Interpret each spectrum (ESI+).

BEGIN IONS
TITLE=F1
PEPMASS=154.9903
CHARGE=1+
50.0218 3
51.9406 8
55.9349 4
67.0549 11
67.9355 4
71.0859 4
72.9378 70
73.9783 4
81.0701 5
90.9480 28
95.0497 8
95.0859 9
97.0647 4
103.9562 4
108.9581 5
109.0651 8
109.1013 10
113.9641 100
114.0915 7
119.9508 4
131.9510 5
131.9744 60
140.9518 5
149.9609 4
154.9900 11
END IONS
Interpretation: Reads as inorganic or metal-containing ion. It comes off at 8.0 min.

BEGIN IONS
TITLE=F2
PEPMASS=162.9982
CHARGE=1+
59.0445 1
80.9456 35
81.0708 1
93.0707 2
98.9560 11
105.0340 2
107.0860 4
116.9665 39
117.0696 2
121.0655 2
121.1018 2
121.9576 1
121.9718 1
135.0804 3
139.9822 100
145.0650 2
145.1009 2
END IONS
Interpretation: Reads as inorganic or metal-containing ion. It comes off at 8.1 min.

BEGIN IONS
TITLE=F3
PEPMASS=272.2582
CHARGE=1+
57.0706 12 C4H9+
58.0658 27 C3H8N+
68.0626 1
71.0861 8 C5H11+
85.1018 4 C6H13+
104.0710 33 C4H10NO2+
272.2585 100 precursor
END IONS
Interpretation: Likely 2-(Dodecyldimethylammonio)acetate, CCCCCCCCCCCC[N+](C)(C)CC(=O)[O-] or a close isomer (C16H33NO2, [M+H]+). It comes off at 8.1 min.
Structure candidates for C16H33NO2 [M+H]+, most likely first: 0.82 2-(Dodecyldimethylammonio)acetate, CCCCCCCCCCCC[N+](C)(C)CC(=O)[O-] | 0.18 other

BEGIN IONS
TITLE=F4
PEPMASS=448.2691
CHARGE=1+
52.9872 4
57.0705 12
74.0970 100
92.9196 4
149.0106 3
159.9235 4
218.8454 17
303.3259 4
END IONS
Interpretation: Ranked ion formulas (unconfirmed): C25H38NO6+ 0.37. Low-mass fragments fit 74.0970 C4H12N+, 57.0705 C4H9+. It comes off at 8.1 min.

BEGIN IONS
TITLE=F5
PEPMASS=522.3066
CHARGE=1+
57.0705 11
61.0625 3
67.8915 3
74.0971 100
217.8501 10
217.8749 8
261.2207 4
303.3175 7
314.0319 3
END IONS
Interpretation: Low-mass fragments fit 74.0971 C4H12N+, 57.0705 C4H9+. It comes off at 8.1 min.

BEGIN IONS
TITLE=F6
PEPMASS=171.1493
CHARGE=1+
55.0550 10 C4H7+
57.0704 2
60.0809 2
69.0703 3
71.9296 2
72.0451 87 C3H6NO+
72.9379 2
83.0862 28 C6H11+
88.9533 2
89.0715 100 C3H9N2O+
89.9069 1
89.9403 11
97.0079 3
100.1123 3
107.9506 10
125.9614 7
128.0616 1
128.9505 2
129.9530 2
130.9333 2
130.9668 13
143.0858 5
147.9457 2
147.9641 2
148.0194 3
148.9772 35
156.0939 8
167.0761 2
171.1494 96 precursor
END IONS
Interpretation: C9H19N2O+; most likely C9H18N2O as [M+H]+. No structure assigned. It comes off at 8.1 min.
Structure candidates for C9H18N2O [M+H]+, most likely first: 0.49 3-Cyclohexyl-1,1-dimethylurea, CN(C)C(=O)NC1CCCCC1 | 0.51 other

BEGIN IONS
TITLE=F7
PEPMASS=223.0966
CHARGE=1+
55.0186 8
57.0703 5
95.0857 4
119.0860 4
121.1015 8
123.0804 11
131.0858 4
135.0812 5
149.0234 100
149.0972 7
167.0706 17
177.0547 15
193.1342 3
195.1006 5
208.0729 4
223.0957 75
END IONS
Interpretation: Ranked ion formulas (unconfirmed): C12H15O4+ 0.89. If right, neutral C12H14O4, [M+H]+. Assuming C12H15O4+: fragment formulas: 177.0547 C10H9O3+, 167.0706 C9H11O3+, 149.0972 C10H13O+, 149.0234 C8H5O3+, 135.0812 C9H11O+, 131.0858 C10H11+, 123.0804 C8H11O+, 121.1015 C9H13+, 119.0860 C9H11+, 57.0703 C4H9+, 55.0186 C3H3O+. Losses from the precursor: C2H6O to 177.0547. It comes off at 8.2 min.

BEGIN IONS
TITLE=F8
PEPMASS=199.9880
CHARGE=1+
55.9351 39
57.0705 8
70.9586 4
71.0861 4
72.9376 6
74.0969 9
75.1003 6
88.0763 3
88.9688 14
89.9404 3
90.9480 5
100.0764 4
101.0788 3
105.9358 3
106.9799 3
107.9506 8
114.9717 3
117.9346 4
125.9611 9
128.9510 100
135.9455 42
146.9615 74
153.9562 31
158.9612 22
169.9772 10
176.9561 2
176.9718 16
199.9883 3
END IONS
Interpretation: Reads as inorganic or metal-containing ion. It comes off at 8.2 min.

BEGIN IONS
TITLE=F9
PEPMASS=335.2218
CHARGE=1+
52.0504 5
71.0008 5
95.0859 7 C7H11+
107.0857 12 C8H11+
109.1018 13 C8H13+
120.1344 5
121.1015 18 C9H13+
123.1172 10 C9H15+
145.1012 9 C11H13+
147.1168 17 C11H15+
149.0958 7 C10H13O+
157.1002 7
159.1163 9
173.0965 35 C12H13O+
173.1319 7
175.1116 13 C12H15O+
187.1480 8 C14H19+
189.1277 8 C13H17O+
197.1316 8
201.1276 6 C14H17O+
207.1373 7
215.1431 15 C15H19O+
218.1374 17
218.1634 9
219.1019 53 C13H15O3+
229.1589 7 C16H21O+
243.2111 13 C18H27+
253.1960 9 C19H25+
271.1310 6
271.1740 5
271.2052 100
289.1841 8
289.2153 40
303.3308 8
END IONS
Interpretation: C20H31O4+; most likely C20H30O4 as [M+H]+. No structure assigned. It comes off at 8.2 min.

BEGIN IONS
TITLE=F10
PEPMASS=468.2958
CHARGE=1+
57.0706 11 C4H9+
74.0971 100 C4H12N+
303.3300 5
340.9357 4
END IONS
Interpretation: Best ion formula, uncertain: C25H42NO7+. Another ion of the same compound would help confirm this. It comes off at 8.3 min.

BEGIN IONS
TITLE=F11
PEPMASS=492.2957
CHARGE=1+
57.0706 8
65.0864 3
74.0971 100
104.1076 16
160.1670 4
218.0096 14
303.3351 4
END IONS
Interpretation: Ranked ion formulas (unconfirmed): C27H42NO7+ 0.70. Assuming C27H42NO7+: main product ions: 104.1076 C5H14NO+, 74.0971 C4H12N+, 57.0706 C4H9+. It comes off at 8.3 min.

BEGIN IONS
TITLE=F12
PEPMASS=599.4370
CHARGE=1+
54.9769 4
57.0342 6 C3H5O+
59.0499 100 C3H7O+
74.0971 24
117.0912 20 C6H13O2+
249.0207 4
303.3209 9
336.1875 5
371.4351 5
494.5369 5
END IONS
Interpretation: Best ion formula, uncertain: C30H63O11+. Another ion of the same compound would help confirm this. It comes off at 8.3 min.

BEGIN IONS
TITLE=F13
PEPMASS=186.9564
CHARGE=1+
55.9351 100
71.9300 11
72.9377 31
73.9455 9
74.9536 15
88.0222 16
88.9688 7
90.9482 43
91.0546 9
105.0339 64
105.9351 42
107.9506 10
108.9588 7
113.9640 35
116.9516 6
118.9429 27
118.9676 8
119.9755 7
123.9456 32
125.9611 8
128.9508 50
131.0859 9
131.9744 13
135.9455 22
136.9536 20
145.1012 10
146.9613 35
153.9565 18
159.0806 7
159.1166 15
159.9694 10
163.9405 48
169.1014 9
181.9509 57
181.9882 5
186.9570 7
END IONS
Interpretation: Reads as inorganic or metal-containing ion. It comes off at 8.3 min.

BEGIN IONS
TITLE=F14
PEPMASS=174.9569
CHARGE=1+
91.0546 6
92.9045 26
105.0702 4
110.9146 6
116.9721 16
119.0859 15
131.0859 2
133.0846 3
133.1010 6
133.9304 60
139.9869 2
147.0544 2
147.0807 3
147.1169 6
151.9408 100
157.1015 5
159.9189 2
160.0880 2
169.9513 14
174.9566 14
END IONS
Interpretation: Reads as inorganic or metal-containing ion. It comes off at 8.3 min.

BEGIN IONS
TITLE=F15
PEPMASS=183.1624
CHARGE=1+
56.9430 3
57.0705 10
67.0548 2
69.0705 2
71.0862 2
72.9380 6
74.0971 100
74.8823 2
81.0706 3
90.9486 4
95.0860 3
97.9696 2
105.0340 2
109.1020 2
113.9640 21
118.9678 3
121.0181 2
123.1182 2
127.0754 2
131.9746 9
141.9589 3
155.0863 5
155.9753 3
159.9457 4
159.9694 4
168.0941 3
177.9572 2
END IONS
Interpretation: Low-mass fragments fit 74.0971 C4H12N+. It comes off at 8.4 min.

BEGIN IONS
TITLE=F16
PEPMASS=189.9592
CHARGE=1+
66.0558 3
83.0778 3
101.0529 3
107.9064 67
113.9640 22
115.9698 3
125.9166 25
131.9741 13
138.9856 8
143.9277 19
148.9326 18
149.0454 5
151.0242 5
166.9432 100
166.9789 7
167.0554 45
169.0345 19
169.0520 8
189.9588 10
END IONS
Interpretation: Reads as inorganic or metal-containing ion. It comes off at 8.4 min.

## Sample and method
Source given for the study: environmental samples
Instrument: Q Exactive HF
Preparation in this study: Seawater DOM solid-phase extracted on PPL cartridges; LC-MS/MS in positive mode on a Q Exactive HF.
This injection: setting: ocean cast 43; method: LC-MS/MS positive mode, Q Exactive HF; extract: PPL solid-phase extraction; material: seawater dissolved organic matter
Title: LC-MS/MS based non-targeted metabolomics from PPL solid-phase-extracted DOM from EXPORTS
Keywords: DOM, LC-MS/MS
